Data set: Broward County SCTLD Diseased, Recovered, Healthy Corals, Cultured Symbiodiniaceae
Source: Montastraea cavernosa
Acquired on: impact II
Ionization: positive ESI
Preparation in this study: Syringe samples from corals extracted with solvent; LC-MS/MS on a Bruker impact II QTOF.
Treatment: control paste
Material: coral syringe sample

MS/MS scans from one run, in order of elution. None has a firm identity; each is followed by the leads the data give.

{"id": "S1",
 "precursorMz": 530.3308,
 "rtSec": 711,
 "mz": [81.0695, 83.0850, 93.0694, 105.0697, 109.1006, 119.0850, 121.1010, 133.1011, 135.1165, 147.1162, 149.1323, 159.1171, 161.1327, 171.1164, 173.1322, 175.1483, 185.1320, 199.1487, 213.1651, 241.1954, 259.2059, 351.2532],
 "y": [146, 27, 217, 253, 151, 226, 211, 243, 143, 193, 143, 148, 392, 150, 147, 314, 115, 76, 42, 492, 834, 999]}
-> Ion C27H48NO9+, likely [M+NH4]+ of C27H44O9; structure open. Estimated probability 0.92.
Fragment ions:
185.1320: C14H17+
175.1483: C13H19+
173.1322: C13H17+
171.1164: C13H15+
161.1327: C12H17+
159.1171: C12H15+
149.1323: C11H17+
147.1162: C11H15+
135.1165: C10H15+
133.1011: C10H13+
121.1010: C9H13+
119.0850: C9H11+
109.1006: C8H13+
105.0697: C8H9+
93.0694: C7H9+
81.0695: C6H9+

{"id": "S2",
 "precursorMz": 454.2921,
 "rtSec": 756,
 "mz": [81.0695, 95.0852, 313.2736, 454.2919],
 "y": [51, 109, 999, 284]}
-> Ion formula C21H45NO7P+; adduct and structure open.

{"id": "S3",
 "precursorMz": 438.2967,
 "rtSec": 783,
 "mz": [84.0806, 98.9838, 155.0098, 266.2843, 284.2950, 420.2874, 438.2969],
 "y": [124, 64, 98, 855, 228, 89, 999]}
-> Ion formula C21H45NO6P+; adduct and structure open.

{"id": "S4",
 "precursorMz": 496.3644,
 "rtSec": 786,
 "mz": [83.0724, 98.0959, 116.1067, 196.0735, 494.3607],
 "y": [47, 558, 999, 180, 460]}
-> Fragments with one fitting formula: 116.1067 C6H14NO+, 98.0959 C6H12N+.

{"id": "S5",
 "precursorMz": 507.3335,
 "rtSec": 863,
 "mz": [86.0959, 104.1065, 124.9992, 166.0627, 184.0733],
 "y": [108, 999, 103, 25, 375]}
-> Fragments with one fitting formula: 104.1065 C5H14NO+, 86.0959 C5H12N+.

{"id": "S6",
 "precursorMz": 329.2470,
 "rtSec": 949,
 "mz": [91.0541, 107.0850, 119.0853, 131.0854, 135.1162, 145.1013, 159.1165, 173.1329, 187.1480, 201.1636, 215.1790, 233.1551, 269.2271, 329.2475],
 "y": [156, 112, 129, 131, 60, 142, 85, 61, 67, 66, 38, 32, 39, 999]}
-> Ion formula C22H33O2+; adduct and structure open. Estimated probability 1.00.
Fragment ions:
329.2475: C22H33O2+ (precursor)
215.1790: C16H23+ loss of C6H10O2
201.1636: C15H21+ loss of C7H12O2
187.1480: C14H19+ loss of C8H14O2
159.1165: C12H15+ loss of C10H18O2
145.1013: C11H13+ loss of C11H20O2
135.1162: C10H15+ loss of C12H18O2
131.0854: C10H11+ loss of C12H22O2
119.0853: C9H11+
107.0850: C8H11+
91.0541: C7H7+

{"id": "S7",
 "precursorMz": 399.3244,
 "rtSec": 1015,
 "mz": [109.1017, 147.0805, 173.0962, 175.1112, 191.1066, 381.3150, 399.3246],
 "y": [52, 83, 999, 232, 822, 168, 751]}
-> Ion C27H43O2+, likely [M+H]+ of C27H42O2; structure open. Likely class: Steroids and steroid derivatives. Estimated probability 0.90.
Candidates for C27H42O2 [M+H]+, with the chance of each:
CC(C)CCCC(C)C1CCC2C3=C(CCC21C)C1(C)CCC(O)CC1=CC3=O (44%)
CC1=C(C=CC2=CCCC3(C)C2CCC3C(C)CCCC(C)C)CC(O)CC1=O (6%)
none of these (50%)
Fragment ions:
399.3246: C27H43O2+ (precursor)
191.1066: C12H15O2+
175.1112: C12H15O+
173.0962: C12H13O+
147.0805: C10H11O+
109.1017: C8H13+

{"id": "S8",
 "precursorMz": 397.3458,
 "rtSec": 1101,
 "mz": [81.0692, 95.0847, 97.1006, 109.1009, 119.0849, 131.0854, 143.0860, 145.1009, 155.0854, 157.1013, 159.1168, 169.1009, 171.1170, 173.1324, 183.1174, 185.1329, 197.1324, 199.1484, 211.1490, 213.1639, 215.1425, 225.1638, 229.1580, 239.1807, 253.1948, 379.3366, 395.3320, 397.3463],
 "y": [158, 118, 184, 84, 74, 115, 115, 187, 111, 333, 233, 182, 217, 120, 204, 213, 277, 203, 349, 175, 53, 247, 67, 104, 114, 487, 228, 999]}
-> Ion formula C28H45O+; adduct and structure open. Likely class: Steroids and steroid derivatives. Estimated probability 1.00.
Fragment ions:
397.3463: C28H45O+ (precursor)
253.1948: C19H25+ loss of C9H20O
229.1580: C16H21O+ loss of C12H24
225.1638: C17H21+ loss of C11H24O
215.1425: C15H19O+ loss of C13H26
213.1639: C16H21+ loss of C12H24O
197.1324: C15H17+
173.1324: C13H17+
171.1170: C13H15+
169.1009: C13H13+
159.1168: C12H15+
157.1013: C12H13+
155.0854: C12H11+
145.1009: C11H13+
131.0854: C10H11+
119.0849: C9H11+
109.1009: C8H13+
97.1006: C7H13+
95.0847: C7H11+
81.0692: C6H9+

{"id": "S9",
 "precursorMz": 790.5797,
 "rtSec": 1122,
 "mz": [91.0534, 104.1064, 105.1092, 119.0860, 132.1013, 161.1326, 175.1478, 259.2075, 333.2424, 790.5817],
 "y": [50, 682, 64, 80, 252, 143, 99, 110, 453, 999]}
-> Fragments with one fitting formula: 132.1013 C6H14NO2+, 104.1064 C5H14NO+.

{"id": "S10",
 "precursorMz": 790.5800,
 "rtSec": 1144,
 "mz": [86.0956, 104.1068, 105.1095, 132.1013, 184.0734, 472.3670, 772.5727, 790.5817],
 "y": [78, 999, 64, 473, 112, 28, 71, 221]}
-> Fragments with one fitting formula: 132.1013 C6H14NO2+, 104.1068 C5H14NO+.

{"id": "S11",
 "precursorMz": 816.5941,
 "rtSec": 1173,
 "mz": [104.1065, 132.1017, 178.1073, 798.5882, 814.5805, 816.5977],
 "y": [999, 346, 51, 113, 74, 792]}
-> Fragments with one fitting formula: 132.1017 C6H14NO2+, 104.1065 C5H14NO+.

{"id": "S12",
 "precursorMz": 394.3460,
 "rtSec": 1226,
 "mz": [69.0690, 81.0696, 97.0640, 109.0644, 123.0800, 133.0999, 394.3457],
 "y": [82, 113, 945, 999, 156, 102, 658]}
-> Fragments with one fitting formula: 123.0800 C8H11O+, 109.0644 C7H9O+, 97.0640 C6H9O+, 81.0696 C6H9+.

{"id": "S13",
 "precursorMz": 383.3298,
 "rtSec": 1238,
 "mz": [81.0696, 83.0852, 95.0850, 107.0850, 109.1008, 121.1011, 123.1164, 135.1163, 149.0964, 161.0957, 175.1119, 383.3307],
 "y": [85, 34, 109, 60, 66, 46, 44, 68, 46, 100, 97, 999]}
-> Tentatively Cholest-4,6-Dien-3-One, CC(C)CCCC(C)C1CCC2C3C=CC4=CC(=O)CCC4(C)C3CCC12C (C27H42O, [M+H]+). Estimated probability 0.64.
Candidates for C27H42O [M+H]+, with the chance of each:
Cholest-4,6-Dien-3-One, CC(C)CCCC(C)C1CCC2C3C=CC4=CC(=O)CCC4(C)C3CCC12C (64%)
3,5-cholestadien-7-one, CC(C)CCCC(C)C1CCC2C3C(=O)C=C4C=CCCC4(C)C3CCC12C (8%)
none of these (28%)
Fragment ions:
383.3307: C27H43O+ (precursor)
175.1119: C12H15O+
161.0957: C11H13O+
149.0964: C10H13O+
135.1163: C10H15+
123.1164: C9H15+
121.1011: C9H13+
109.1008: C8H13+
107.0850: C8H11+
95.0850: C7H11+
83.0852: C6H11+
81.0696: C6H9+

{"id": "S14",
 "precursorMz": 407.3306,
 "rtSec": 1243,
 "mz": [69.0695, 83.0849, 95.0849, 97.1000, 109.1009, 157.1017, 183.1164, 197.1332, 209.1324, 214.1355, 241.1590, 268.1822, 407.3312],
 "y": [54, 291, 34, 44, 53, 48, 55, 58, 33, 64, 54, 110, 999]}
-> Fragments with one fitting formula: 109.1009 C8H13+, 95.0849 C7H11+, 83.0849 C6H11+, 69.0695 C5H9+.

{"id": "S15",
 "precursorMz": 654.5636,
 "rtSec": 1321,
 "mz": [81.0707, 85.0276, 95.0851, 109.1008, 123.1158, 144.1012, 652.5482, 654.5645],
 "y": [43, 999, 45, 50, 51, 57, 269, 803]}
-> Ranked ion formulas (unconfirmed): C39H76NO6+ (score 0.58, explains 84%). Under C39H76NO6+: fragments: 123.1158 C9H15+, 109.1008 C8H13+, 95.0851 C7H11+, 85.0276 C4H5O2+.

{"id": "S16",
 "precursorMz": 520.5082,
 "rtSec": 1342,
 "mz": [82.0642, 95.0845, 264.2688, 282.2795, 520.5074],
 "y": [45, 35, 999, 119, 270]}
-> Ion formula C34H66NO2+; adduct and structure open.
